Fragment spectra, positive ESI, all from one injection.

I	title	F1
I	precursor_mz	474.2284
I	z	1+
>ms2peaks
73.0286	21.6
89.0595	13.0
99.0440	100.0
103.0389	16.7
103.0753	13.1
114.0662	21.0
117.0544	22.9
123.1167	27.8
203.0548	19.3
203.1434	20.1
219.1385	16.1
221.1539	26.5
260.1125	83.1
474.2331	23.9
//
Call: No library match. Formula: undetermined. By mass alone: 123.1167 C9H15+, 117.0544 C5H9O3+, 114.0662 C4H8N3O+, 103.0753 C5H11O2+, 103.0389 C4H7O3+, 99.0440 C5H7O2+, 89.0595 C4H9O2+, 73.0286 C3H5O2+. It comes off at 2.8 min.

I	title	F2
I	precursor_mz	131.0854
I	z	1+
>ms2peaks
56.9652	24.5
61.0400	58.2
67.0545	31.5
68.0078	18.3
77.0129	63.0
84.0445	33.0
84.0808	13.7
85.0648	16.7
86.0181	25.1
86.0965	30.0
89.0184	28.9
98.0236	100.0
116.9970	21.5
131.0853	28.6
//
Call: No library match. Formula: undetermined. By mass alone: 67.0545 C5H7+. It comes off at 2.8 min.

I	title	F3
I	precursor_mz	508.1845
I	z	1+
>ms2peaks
100.0215	43.6 <C4H6NS+>
119.0855	32.5 <C9H11+>
122.0269	37.9 <C3H8NO2S+>
133.1013	34.3 <C10H13+>
146.0271	100.0 <C5H8NO2S+>
161.0961	65.2 <C11H13O+>
179.1068	41.1 <C11H15O2+>
189.0908	76.3 <C12H13O2+>
200.0376	69.0 <C8H10NO3S+>
207.1017	68.7 <C12H15O3+>
230.0482	33.4 <C9H12NO4S+>
266.0692	34.7 <C9H16NO6S+>
424.1426	62.1 <C20H26NO7S+ (loss of CH8O4)>
490.1734	69.0 <C21H32NO10S+ (loss of H2O)>
//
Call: Tentative composition C21H34NO11S+. It comes off at 2.7 min.

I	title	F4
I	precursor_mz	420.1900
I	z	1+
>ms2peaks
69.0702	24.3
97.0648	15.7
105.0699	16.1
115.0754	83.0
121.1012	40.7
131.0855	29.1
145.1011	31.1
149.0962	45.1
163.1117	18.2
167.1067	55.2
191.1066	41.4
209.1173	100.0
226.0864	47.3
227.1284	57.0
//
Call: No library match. Formula: undetermined. By mass alone: 163.1117 C11H15O+, 149.0962 C10H13O+, 145.1011 C11H13+, 131.0855 C10H11+, 121.1012 C9H13+, 115.0754 C6H11O2+, 105.0699 C8H9+, 97.0648 C6H9O+, 69.0702 C5H9+. It comes off at 2.8 min.

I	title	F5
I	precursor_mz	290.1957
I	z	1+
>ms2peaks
81.0700	35.9 <C6H9+>
84.0808	97.8 <C5H10N+>
85.0284	74.1 <C4H5O2+>
122.0269	69.4
123.1167	34.9 <C9H15+>
151.0479	79.1
152.0317	86.8
164.0376	45.0
169.0583	94.5
191.1065	35.7 <C12H15O2+ (loss of C2H13NO3)>
202.1073	34.7 <C9H16NO4+ (loss of C5H12O)>
209.1170	33.1 <C12H17O3+ (loss of C2H11NO2)>
227.1279	59.9 <C12H19O4+ (loss of C2H9NO)>
274.1046	100.0
//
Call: Composition C14H28NO5+; not identified further. This scan alone may not settle the call. It comes off at 2.8 min.

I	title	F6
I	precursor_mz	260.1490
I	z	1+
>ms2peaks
101.0597	30.1 <C5H9O2+>
111.0441	43.3 <C6H7O2+>
119.0855	24.4 <C9H11+>
130.0500	35.9 <C5H8NO3+>
161.0961	67.0 <C11H13O+ (loss of CH9NO4)>
179.1066	37.5 <C11H15O2+ (loss of CH7NO3)>
182.0964	26.6
186.1277	50.9
188.0705	30.5
196.1120	25.4
207.1015	41.5 <C12H15O3+ (loss of 2 H2O + NH3)>
225.1119	45.0 <C12H17O4+ (loss of H2O + NH3)>
242.1174	100.0
243.1210	36.0
//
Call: Composition C12H22NO5+; not identified further. It comes off at 2.8 min.

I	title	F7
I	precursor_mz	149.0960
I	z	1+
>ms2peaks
79.0544	26.8 <C6H7+ (loss of C4H6O)>
81.0699	13.2 <C6H9+ (loss of C4H4O)>
86.0601	94.9
91.0543	17.2 <C7H7+ (loss of C3H6O)>
93.0699	59.2 <C7H9+ (loss of C3H4O)>
105.0335	52.1 <C7H5O+ (loss of C3H8)>
105.0699	14.5 <C8H9+ (loss of C2H4O)>
107.0489	12.4 <C7H7O+ (loss of C3H6)>
107.0854	28.9 <C8H11+ (loss of C2H2O)>
121.0648	22.5 <C8H9O+ (loss of C2H4)>
121.1013	24.4 <C9H13+ (loss of CO)>
126.0551	12.3
131.0855	29.4 <C10H11+ (loss of H2O)>
149.0961	100.0 <precursor>
//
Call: Composition C10H13O+; not identified further. May be an in-source fragment. It comes off at 2.8 min.

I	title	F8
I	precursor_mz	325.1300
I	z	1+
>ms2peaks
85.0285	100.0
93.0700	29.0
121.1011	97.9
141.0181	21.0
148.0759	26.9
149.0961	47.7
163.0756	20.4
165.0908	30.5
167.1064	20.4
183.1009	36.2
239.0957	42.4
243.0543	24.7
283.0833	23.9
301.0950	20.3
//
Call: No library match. Formula: undetermined. Losses from the precursor: C3H6 to 283.0833. By mass alone: 149.0961 C10H13O+, 121.1011 C9H13+, 93.0700 C7H9+, 85.0285 C4H5O2+. It comes off at 2.8 min.

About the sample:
Species: Homo sapiens
Mass spectrometer: Q Exactive
Preparation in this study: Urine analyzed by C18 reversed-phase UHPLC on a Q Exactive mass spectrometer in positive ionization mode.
Method: C18 RP-UHPLC positive mode, Q Exactive
Material: urine
Clinical group: type 1 diabetes
Title: SEED Grants - - Urine
Keywords: GNPS, Urine, SEED Grants, Metabolomics
